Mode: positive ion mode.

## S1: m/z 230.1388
105.0335[10] C7H5O+
112.1122[9] C7H14N+
121.9883[7]
130.1227[100] C7H16NO+
156.1020[9] C8H14NO2+ (loss of C3H6O2)
162.8664[8]
164.9864[8]
174.1126[22] C8H16NO3+ (loss of C3H4O)
184.1126[44]
185.1205[17]
195.1017[9] C11H15O3+ (loss of H2O + NH3)
212.1080[14]
212.1278[7] C11H18NO3+ (loss of H2O)
213.0768[15]
-> C11H20NO4+; most likely C11H19NO4 as [M+H]+. No structure assigned. (p = 0.72). tR 166 s.

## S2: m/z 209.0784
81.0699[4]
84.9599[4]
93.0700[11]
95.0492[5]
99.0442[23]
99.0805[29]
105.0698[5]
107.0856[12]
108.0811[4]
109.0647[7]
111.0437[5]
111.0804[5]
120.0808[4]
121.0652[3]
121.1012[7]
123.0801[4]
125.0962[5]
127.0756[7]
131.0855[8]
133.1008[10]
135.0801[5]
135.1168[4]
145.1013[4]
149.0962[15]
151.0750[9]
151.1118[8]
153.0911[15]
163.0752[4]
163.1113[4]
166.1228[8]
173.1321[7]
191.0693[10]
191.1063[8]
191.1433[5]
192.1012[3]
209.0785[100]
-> By mass alone: 153.0911 C9H13O2+, 127.0756 C7H11O2+, 125.0962 C8H13O+, 123.0801 C8H11O+, 111.0804 C7H11O+, 111.0437 C6H7O2+, 109.0647 C7H9O+, 107.0856 C8H11+, 99.0805 C6H11O+, 99.0442 C5H7O2+, 95.0492 C6H7O+, 93.0700 C7H9+, 81.0699 C6H9+. Candidate ion formulas, none certain: C9H14NaO4+ 0.13. tR 245 s.

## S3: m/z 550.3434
87.0442[12] C4H7O2+
89.0598[100] C4H9O2+
101.0597[10] C5H9O2+
133.0860[83] C6H13O3+
145.0860[16] C7H13O3+
177.1125[17] C8H17O4+
189.1122[5] C9H17O4+
195.1224[5] C8H19O5+
239.1490[5] C10H23O6+
533.3171[14] C23H49O13+ (loss of NH3)
-> [M+NH4]+ of C23H48O13; a weak lead is OCCOCCOCCOCC(COCCOCCO)(COCCOCCO)COCCOCCO or something close to it. (p = 0.52). tR 244 s.

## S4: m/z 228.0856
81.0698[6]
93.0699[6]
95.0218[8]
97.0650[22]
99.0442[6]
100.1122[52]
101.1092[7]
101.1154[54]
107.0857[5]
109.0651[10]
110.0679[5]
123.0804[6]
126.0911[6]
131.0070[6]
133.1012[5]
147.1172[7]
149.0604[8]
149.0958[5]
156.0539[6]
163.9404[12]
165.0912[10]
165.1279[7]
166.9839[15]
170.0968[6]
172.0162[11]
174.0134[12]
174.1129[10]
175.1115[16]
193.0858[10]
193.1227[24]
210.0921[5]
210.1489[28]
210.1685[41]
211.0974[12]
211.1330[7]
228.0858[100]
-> Neutral losses: C5H7NO3 to 99.0442. By mass alone: 170.0968 C12H12N+, 165.0912 C10H13O2+, 149.0958 C10H13O+, 126.0911 C7H12NO+, 123.0804 C8H11O+, 109.0651 C7H9O+, 100.1122 C6H14N+, 99.0442 C5H7O2+, 97.0650 C6H9O+, 93.0699 C7H9+, 81.0698 C6H9+. tR 257 s.

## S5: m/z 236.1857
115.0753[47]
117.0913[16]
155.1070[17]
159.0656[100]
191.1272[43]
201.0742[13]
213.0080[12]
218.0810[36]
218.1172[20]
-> Tentative composition C11H26NO4+. tR 194 s.

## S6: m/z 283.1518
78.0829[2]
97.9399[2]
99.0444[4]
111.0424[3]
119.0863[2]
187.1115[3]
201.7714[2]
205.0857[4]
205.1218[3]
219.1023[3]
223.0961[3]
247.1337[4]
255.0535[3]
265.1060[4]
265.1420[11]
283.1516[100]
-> Neutral losses: H2O to 265.1420. By mass alone: 99.0444 C5H7O2+. tR 233 s.

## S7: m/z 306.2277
95.0492[33] C6H7O+
99.0443[7] C5H7O2+
101.0599[6] C5H9O2+
109.0650[6] C7H9O+
121.1015[5] C9H13+
123.0805[7] C8H11O+
141.0905[4] C8H13O2+
149.0964[16] C10H13O+
153.0913[76] C9H13O2+
161.1328[6] C12H17+
167.1067[13] C10H15O2+
171.1016[5]
189.1270[5] C13H17O+
207.1384[32] C13H19O2+ (loss of C2H13NO3)
225.1489[55] C13H21O3+ (loss of C2H11NO2)
243.1595[100] C13H23O4+ (loss of C2H9NO)
250.1185[10]
-> C15H32NO5+; most likely C15H28O5 as [M+NH4]+. No structure assigned. (p = 0.83). tR 232 s.

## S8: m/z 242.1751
85.0648[11] C5H9O+
88.0757[18]
93.0699[91] C7H9+
95.0854[14] C7H11+
105.0696[17] C8H9+
107.0857[16] C8H11+
109.0646[16] C7H9O+
109.1014[20] C8H13+
113.8848[11]
114.0551[32]
121.0648[13] C8H9O+
121.1006[18] C9H13+
137.0601[33]
137.0968[16] C9H13O+
139.0751[26] C8H11O2+
141.0543[30] C7H9O3+
147.0806[11] C10H11O+ (loss of C3H13NO2)
147.1166[18] C11H15+ (loss of C2H9NO3)
161.0973[12]
164.0797[14]
164.1061[21] C10H14NO+ (loss of C3H10O2)
165.0546[100]
165.0915[19] C10H13O2+ (loss of C3H11NO)
168.1014[12] C9H14NO2+ (loss of C4H10O)
179.1067[38] C11H15O2+ (loss of C2H9NO)
182.9089[12]
189.1271[13] C13H17O+ (loss of 2 H2O + NH3)
189.8990[11]
192.1020[92]
207.1016[28]
207.1379[32] C13H19O2+ (loss of H2O + NH3)
210.1125[19]
224.1440[53]
225.1123[42]
225.1491[19]
242.1749[29] C13H24NO3+ (precursor)
-> Tentative composition C13H24NO3+. (p = 0.82). tR 339 s.

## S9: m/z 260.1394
81.0701[19] C6H9+
83.0493[16] C5H7O+
85.0650[41] C5H9O+
88.0757[7] C4H10NO+
97.0646[8] C6H9O+
99.0805[12] C6H11O+
106.0862[13] C4H12NO2+
109.0649[13] C7H9O+
109.1016[5] C8H13+
121.1018[4] C9H13+
127.0754[93] C7H11O2+
134.0713[100] C7H8N3+
169.0861[10]
183.1018[15]
188.1073[8] C12H14NO+ (loss of C2H4N2O)
207.1380[9]
225.1486[16]
260.1405[42] C14H18N3O2+ (precursor)
-> C14H18N3O2+; most likely C14H17N3O2 as [M+H]+. No structure assigned. (p = 0.90). tR 336 s.

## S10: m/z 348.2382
107.0855[24] C8H11+
109.1012[4] C8H13+
117.0546[33] C5H9O3+
123.1168[6] C9H15+
127.1117[9] C8H15O+
133.1012[20] C10H13+
145.0496[100] C6H9O4+
151.1120[13] C10H15O+
267.1593[72] C15H23O4+ (loss of C2H11NO2)
285.1694[6] C15H25O5+ (loss of C2H9NO)
-> C17H34NO6+; most likely C17H30O6 as [M+NH4]+. No structure assigned. (p = 0.75). tR 274 s.

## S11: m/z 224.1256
79.0544[6] C6H7+
89.0599[22] C4H9O2+
93.0697[17] C7H9+
113.9637[7]
117.0911[97] C6H13O2+
121.0651[11] C8H9O+
131.1069[20] C7H15O2+ (loss of C3H4NNaO)
133.0860[6] C6H13O3+ (loss of C4H6NNa)
141.9584[7]
155.9750[11]
159.9690[5]
161.0959[6]
161.1171[6] C8H17O3+ (loss of C2H2NNa)
165.0546[21]
200.9718[9]
206.1364[9]
207.1023[5]
207.1594[28]
224.1270[100] C10H19NNaO3+ (precursor)
-> [M+Na]+ of C10H19NO3; best candidate, uncertain: 10-amino-10-oxodecanoic acid, NC(=O)CCCCCCCCC(=O)O. Another ion of the same compound would help confirm this. (p = 0.56). tR 304 s.

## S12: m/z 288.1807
81.0703[5] C6H9+
91.0542[6] C7H7+
95.0492[27] C6H7O+
109.0651[5] C7H9O+
116.0708[8] C5H10NO2+
117.0547[100] C5H9O3+
127.0752[5] C7H11O2+
134.0712[57]
153.0911[7] C9H13O2+
155.0703[20] C8H11O3+
175.1122[5] C12H15O+
193.1232[6] C12H17O2+ (loss of C2H9NO3)
207.1381[4] C13H19O2+ (loss of CH7NO3)
253.1437[10] C14H21O4+ (loss of H2O + NH3)
-> Tentative composition C14H26NO5+. (p = 0.87). tR 348 s.

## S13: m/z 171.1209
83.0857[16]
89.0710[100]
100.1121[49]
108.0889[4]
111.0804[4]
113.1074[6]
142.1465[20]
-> Composition C9H16NO2+; not identified further. The selected precursor is its M+1 isotope peak. tR 342 s.

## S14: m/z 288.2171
107.0857[5] C8H11+
112.0282[5]
114.0913[6] C6H12NO+
121.1010[5] C9H13+
139.1116[13] C9H15O+
139.9437[5]
147.1167[23] C11H15+
171.1168[10] C13H15+
176.0950[5]
189.1275[100] C13H17O+ (loss of C2H13NO3)
207.1383[11] C13H19O2+ (loss of C2H11NO2)
225.0762[5]
242.1572[5]
243.1714[6]
-> Tentative composition C15H30NO4+. (p = 0.89). tR 168 s.

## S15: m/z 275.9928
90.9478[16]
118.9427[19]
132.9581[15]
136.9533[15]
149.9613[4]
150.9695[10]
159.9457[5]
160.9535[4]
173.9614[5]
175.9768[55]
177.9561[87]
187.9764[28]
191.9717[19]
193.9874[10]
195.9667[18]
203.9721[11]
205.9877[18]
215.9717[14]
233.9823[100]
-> Likely inorganic or metal-containing ion. (p = 0.80). tR 159 s.

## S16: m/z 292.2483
81.0700[4] C6H9+
93.0700[4] C7H9+
95.0855[8] C7H11+
99.0442[8] C5H7O2+
109.1014[4] C8H13+
119.0857[14] C9H11+
125.0962[6] C8H13O+
133.1014[15] C10H13+
135.1169[40] C10H15+
137.0963[7] C9H13O+
153.1276[11] C10H17O+
155.1069[4] C9H15O2+
175.1483[100] C13H19+
193.1588[31] C13H21O+ (loss of C2H13NO3)
211.1694[99] C13H23O2+ (loss of C2H11NO2)
229.1795[7] C13H25O3+ (loss of C2H9NO)
-> Tentative composition C15H34NO4+. (p = 0.72). tR 256 s.

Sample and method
Source given for the study: environmental samples
Acquired on: Q Exactive
Setting: coral reef
Material: reef water dissolved organic matter
Project: Moorea2021 Diel PearlJam Recharge
MassIVE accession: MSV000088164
